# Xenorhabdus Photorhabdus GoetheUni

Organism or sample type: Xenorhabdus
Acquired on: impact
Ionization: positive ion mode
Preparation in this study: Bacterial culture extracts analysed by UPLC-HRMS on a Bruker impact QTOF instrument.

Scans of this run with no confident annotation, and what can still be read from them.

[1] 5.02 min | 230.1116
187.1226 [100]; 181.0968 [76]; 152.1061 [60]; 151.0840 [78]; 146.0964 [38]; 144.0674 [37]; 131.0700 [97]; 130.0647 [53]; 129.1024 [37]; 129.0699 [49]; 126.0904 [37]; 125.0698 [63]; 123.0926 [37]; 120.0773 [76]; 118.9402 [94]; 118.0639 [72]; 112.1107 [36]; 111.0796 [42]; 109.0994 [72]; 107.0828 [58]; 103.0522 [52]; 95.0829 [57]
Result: Fragments with one fitting formula: 112.1107 C7H14N+.

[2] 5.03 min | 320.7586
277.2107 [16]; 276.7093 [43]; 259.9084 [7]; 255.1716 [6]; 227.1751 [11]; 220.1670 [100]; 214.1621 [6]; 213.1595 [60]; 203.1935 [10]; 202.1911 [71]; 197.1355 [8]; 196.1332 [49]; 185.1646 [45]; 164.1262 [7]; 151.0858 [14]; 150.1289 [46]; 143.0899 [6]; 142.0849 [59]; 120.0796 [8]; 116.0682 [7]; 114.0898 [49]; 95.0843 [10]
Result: Fragments with one fitting formula: 116.0682 C5H10NO2+.

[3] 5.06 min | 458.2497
458.2506 [69] <C22H32N7O4+ (precursor)>; 441.3181 [35]; 432.2574 [13]; 431.2580 [15]; 430.2556 [100] <C21H32N7O3+ (loss of CO)>; 427.3034 [16]; 423.3085 [15]; 229.1525 [13] <C11H21N2O3+>; 217.1331 [18] <C13H17N2O+>; 215.1403 [18] <C15H19O+>; 211.1428 [14] <C11H19N2O2+>; 183.1476 [35] <C10H19N2O+>; 169.1078 [21] <C7H13N4O+>; 155.0765 [16]; 147.0740 [17] <C5H11N2O3+>; 142.1231 [14]; 130.0631 [14] <C9H8N+>; 129.1007 [42]; 120.0793 [48] <C8H10N+>; 116.0685 [43]; 110.0700 [20] <C5H8N3+>; 99.0896 [17] <C5H11N2+>
Result: Best ion formula, uncertain: C22H32N7O4+. A better scan would help confirm this. (p = 0.70)

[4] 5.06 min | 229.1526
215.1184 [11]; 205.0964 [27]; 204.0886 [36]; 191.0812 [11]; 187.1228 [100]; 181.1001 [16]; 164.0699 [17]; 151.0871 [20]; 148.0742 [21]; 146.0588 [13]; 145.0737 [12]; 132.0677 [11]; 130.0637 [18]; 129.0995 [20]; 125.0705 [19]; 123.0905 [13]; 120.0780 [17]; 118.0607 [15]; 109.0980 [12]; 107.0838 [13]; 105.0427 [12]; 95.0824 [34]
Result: Best ion formula, uncertain: C11H21N2O3+. May be an in-source fragment. Some main peaks are unassigned, so the spectrum may be mixed.

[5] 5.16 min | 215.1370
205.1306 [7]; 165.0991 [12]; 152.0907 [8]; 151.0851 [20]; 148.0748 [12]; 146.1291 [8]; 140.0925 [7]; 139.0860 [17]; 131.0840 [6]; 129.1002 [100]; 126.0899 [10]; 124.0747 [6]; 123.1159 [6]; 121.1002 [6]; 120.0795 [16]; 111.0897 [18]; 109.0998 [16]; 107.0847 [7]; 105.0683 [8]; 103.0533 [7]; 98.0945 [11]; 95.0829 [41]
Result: Fragments with one fitting formula: 146.1291 C6H16N3O+, 98.0945 C6H12N+. Candidate ion formulas, none certain: C10H19N2O3+ (score 0.34, explains 93%).

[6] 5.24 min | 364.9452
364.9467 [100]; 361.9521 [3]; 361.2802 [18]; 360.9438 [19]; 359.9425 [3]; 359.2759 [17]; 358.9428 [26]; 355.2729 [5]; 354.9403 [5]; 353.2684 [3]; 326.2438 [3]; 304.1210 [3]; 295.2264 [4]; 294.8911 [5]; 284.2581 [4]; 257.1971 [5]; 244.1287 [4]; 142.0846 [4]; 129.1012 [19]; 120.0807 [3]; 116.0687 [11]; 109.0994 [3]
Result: Fragments with one fitting formula: 116.0687 C5H10NO2+.

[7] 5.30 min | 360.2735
360.2742 [16] <C19H38NO5+ (precursor)>; 357.2812 [5]; 356.7745 [7]; 356.7122 [5]; 356.2740 [4]; 355.2759 [4]; 354.9393 [5]; 337.1968 [9]; 291.1618 [17]; 290.2230 [3]; 240.1462 [21]; 230.1577 [14]; 229.1542 [100] <C16H21O+>; 223.1168 [4]; 183.1483 [3]; 183.1230 [5]; 169.1015 [8] <C13H13+>; 155.1042 [27] <C9H15O2+>; 142.0859 [3]; 129.1013 [7]; 120.0802 [4] <C8H10N+>; 116.0695 [7] <C5H10NO2+>
Result: Best ion formula, uncertain: C19H38NO5+. This spectrum alone may not be enough to confirm it. (p = 0.61)

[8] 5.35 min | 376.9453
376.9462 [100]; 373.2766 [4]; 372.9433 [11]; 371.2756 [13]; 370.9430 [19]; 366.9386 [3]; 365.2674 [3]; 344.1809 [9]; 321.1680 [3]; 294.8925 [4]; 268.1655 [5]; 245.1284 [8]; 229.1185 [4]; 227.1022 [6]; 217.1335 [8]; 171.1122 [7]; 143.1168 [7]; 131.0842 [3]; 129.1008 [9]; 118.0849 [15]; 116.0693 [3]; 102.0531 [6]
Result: Fragments with one fitting formula: 118.0849 C5H12NO2+, 116.0693 C5H10NO2+, 102.0531 C4H8NO2+.

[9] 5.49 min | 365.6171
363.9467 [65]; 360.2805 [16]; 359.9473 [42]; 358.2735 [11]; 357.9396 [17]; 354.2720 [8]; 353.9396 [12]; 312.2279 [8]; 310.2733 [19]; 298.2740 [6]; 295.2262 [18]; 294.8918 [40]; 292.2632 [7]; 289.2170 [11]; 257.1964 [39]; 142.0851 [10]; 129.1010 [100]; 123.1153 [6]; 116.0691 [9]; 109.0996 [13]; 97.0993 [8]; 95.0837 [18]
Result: Fragments with one fitting formula: 116.0691 C5H10NO2+, 97.0993 C7H13+.

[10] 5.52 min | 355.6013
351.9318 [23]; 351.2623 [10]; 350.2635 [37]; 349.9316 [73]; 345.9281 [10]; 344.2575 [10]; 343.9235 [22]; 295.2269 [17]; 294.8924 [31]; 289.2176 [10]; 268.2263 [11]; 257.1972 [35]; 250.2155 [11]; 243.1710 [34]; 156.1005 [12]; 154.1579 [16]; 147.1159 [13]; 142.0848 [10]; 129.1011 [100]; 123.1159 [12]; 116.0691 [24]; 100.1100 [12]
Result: Fragments with one fitting formula: 154.1579 C10H20N+, 147.1159 C11H15+, 116.0691 C5H10NO2+, 100.1100 C6H14N+.

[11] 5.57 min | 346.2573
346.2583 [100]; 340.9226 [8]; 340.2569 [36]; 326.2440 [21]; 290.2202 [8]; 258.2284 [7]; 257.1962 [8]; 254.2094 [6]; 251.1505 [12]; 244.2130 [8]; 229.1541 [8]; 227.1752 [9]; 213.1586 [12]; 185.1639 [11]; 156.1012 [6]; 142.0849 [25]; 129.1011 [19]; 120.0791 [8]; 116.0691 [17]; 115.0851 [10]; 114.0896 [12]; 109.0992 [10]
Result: Fragments with one fitting formula: 116.0691 C5H10NO2+, 115.0851 C5H11N2O+.

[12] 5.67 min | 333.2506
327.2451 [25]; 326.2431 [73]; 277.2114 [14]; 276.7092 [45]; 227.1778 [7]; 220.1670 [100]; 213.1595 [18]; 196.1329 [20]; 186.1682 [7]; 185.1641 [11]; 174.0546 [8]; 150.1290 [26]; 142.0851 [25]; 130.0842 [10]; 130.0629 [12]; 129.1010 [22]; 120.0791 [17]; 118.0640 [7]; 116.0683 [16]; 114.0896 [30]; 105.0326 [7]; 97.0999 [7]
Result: Fragments with one fitting formula: 116.0683 C5H10NO2+, 97.0999 C7H13+.

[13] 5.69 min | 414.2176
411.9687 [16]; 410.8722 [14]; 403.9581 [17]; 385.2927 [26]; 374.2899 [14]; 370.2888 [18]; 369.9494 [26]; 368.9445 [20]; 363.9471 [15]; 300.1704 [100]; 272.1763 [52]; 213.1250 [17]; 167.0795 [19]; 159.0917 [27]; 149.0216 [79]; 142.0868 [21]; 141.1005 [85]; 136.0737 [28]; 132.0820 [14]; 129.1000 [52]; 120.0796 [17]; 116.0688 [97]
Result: Fragments with one fitting formula: 116.0688 C5H10NO2+. Candidate ion formulas, none certain: C23H32N3O2S+ (score 0.10, explains 66%); C26H28N3O2+ (score 0.09, explains 66%).

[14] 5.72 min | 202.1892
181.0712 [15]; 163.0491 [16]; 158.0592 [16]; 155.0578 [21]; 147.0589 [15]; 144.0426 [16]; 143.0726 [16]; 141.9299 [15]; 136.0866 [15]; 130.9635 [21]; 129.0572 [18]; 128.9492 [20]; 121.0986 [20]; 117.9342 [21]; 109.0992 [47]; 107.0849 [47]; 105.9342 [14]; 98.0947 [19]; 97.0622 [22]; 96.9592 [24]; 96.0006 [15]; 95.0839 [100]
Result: Fragments with one fitting formula: 98.0947 C6H12N+.

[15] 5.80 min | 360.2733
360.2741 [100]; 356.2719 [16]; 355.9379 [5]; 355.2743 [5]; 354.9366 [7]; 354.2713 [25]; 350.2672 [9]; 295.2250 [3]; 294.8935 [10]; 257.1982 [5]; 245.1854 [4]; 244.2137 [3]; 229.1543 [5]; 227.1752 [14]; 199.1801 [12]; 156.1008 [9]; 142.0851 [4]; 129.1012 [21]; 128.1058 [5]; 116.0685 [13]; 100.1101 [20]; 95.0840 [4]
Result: Fragments with one fitting formula: 116.0685 C5H10NO2+, 100.1101 C6H14N+.
